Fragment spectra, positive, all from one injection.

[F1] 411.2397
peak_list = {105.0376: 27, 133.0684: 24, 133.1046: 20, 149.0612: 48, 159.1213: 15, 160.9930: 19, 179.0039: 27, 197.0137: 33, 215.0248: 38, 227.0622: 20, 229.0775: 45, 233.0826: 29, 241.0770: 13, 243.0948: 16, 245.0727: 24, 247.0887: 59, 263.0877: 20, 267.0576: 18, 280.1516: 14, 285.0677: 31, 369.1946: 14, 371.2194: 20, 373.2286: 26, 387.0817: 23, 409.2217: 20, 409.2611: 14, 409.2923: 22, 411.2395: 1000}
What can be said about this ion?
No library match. No formula scored well. Mass differences fit C3H6 to 369.1946. It comes off at 6.1 min.

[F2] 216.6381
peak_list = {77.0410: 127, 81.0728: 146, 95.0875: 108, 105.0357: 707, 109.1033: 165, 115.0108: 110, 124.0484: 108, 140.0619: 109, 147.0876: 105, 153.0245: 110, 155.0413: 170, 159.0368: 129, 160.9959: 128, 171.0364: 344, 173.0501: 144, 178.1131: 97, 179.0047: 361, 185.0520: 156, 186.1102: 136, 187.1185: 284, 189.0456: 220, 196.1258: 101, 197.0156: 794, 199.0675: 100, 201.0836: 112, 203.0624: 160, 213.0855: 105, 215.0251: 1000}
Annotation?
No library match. No formula scored well. It comes off at 6.2 min.

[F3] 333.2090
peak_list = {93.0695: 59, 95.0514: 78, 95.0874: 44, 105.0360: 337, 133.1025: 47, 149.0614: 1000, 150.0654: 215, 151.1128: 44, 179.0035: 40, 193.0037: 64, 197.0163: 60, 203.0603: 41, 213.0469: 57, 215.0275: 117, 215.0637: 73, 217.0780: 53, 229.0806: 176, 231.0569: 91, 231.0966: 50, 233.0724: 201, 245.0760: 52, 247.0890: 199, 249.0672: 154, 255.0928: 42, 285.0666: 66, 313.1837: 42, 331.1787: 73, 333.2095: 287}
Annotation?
Best ion formula, uncertain: C20H29O4+. A better scan would help confirm this. Some main peaks are unassigned, so the spectrum may be mixed. It comes off at 6.2 min.

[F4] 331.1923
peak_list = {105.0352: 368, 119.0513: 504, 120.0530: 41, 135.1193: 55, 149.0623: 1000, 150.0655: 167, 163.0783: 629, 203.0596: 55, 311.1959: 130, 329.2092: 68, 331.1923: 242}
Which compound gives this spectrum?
Best ion formula, uncertain: C20H27O4+. A better scan would help confirm this. Some main peaks are unassigned, so the spectrum may be mixed. It comes off at 6.3 min.

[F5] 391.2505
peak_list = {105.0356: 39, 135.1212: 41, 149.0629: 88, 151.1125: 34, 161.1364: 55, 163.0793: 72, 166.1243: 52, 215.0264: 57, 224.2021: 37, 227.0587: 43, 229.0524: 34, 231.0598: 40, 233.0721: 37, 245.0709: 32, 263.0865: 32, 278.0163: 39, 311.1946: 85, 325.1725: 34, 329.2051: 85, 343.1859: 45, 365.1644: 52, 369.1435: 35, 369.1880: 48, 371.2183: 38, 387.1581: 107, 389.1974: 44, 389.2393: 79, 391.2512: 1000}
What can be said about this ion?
Composition C21H36NaO5+; not identified further. This ion alone may not settle the call. It comes off at 6.3 min.

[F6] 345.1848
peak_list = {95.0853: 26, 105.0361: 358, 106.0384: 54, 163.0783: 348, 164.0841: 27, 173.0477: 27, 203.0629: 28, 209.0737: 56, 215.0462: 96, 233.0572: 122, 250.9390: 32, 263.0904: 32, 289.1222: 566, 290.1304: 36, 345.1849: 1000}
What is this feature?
Best ion formula, uncertain: C15H31NaO5P+. This ion alone may not settle the call. Some main peaks are unassigned, so the spectrum may be mixed. It comes off at 6.4 min.

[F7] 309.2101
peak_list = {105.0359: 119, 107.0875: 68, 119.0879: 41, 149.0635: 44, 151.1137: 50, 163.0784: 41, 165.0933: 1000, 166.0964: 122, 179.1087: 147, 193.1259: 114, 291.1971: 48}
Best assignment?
Best ion formula, uncertain: C18H29O4+. A better scan would help confirm this. Some main peaks are unassigned, so the spectrum may be mixed. It comes off at 6.4 min.

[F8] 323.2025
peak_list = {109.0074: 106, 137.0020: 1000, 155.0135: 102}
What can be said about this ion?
Composition C15H32O5P+; not identified further. Some main peaks are unassigned, so the spectrum may be mixed. It comes off at 6.4 min.

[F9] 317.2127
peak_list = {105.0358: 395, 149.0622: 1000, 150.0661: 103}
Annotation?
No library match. Tentative formulas, best first: C17H33O3S+, score 0.32. It comes off at 6.5 min.

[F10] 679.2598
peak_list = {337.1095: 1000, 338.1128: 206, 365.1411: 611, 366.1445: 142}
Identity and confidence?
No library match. Tentative formulas, best first: C33H43O15+, score 0.46. It comes off at 6.5 min.

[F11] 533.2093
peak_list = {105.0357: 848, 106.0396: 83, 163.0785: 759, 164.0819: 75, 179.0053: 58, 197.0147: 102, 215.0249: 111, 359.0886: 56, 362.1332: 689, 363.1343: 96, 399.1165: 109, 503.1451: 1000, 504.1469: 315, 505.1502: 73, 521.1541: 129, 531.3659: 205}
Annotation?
Best ion formula, uncertain: C26H26FN8O4+. The call may need more than this one scan. Confidence 0.61. It comes off at 6.6 min.
Peak formulas, by exact mass: 105.0357: C4H6FO2+; 163.0785: C7H12FO3+
Possible structures for C26H25FN8O4 [M+H]+ (probability): 43% C#CCN(Cc1cc2c(=O)[nH]c(C)nc2cc1C)c1ccc(C(=O)NC(CCc2nn[nH]n2)C(=O)O)c(F)c1; 57% none of these

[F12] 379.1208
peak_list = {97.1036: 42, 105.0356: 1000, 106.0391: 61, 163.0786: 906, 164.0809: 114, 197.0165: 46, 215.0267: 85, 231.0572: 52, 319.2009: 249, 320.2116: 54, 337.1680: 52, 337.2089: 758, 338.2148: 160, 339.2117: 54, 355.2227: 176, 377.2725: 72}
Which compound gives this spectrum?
Best ion formula, uncertain: C20H20NaO6+. A better scan would help confirm this. Some main peaks are unassigned, so the spectrum may be mixed. It comes off at 6.7 min.

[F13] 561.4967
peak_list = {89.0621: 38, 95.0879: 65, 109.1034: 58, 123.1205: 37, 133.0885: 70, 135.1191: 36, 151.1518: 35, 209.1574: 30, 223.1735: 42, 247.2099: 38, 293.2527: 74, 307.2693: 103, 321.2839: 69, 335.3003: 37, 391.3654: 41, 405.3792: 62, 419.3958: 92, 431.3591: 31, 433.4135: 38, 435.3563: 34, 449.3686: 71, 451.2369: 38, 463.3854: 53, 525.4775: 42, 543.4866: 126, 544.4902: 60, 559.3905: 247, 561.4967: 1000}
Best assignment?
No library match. No formula scored well. Mass differences fit H2O to 543.4866, 2 H2O to 525.4775. It comes off at 6.8 min.

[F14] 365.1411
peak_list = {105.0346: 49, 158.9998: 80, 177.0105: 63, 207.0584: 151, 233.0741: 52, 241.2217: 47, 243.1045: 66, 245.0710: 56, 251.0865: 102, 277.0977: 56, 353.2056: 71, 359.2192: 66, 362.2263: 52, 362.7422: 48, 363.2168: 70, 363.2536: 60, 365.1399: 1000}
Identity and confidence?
Best ion formula, uncertain: C20H22NaO5+. A better scan would help confirm this. It comes off at 7.1 min.

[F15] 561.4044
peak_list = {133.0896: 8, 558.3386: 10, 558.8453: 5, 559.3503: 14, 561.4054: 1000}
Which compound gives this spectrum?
Best ion formula, uncertain: C28H58NaO9+. A better scan would help confirm this. It comes off at 7.1 min.

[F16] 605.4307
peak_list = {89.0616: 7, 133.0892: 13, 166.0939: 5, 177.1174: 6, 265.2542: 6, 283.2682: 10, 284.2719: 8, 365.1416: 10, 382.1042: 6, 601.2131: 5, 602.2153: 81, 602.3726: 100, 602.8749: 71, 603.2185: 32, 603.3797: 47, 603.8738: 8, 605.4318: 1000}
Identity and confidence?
Best ion formula, uncertain: C30H62NaO10+. A better scan would help confirm this. It comes off at 7.1 min.

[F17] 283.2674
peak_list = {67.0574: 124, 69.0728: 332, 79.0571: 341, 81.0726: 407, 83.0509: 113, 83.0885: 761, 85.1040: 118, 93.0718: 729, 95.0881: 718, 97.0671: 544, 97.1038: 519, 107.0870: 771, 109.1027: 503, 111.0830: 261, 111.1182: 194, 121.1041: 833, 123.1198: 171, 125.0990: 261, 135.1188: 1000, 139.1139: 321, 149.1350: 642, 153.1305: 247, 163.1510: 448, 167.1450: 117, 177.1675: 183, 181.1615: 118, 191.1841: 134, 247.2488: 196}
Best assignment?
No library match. No formula scored well. Small ions: 139.1139 C9H15O+, 111.1182 C8H15+, 109.1027 C8H13+, 83.0509 C5H7O+. It comes off at 7.1 min.

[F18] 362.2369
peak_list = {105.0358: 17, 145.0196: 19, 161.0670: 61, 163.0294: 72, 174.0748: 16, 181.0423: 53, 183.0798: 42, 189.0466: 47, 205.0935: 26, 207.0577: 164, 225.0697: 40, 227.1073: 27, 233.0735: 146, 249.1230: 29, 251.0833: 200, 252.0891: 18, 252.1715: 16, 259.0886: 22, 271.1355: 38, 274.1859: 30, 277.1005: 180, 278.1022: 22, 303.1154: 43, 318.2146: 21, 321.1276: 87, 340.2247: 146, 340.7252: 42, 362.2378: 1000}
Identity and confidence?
Probably not a sample metabolite as such: calcium adduct ion, CaC17H39N2OCl+. Confidence 0.65. It comes off at 7.2 min.

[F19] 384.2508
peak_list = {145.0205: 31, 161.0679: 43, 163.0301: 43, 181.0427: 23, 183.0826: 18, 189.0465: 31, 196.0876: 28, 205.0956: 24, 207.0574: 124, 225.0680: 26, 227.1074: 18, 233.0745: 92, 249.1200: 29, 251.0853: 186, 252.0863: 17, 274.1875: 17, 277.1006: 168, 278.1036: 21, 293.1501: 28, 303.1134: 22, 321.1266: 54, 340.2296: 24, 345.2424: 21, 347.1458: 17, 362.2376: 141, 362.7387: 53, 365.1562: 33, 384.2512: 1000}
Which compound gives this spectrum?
Probably not a sample metabolite as such: calcium adduct ion, CaC16H39N3O3Na+. Confidence 0.54. It comes off at 7.3 min.

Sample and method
Source: Homo sapiens
MS platform: impact
Run details: extract: methanol-water (1:1); material: feces; clinical group: healthy; method: C18 reverse phase, positive ESI, Bruker Maxis Impact
Project: SEED Grants - - Fecal
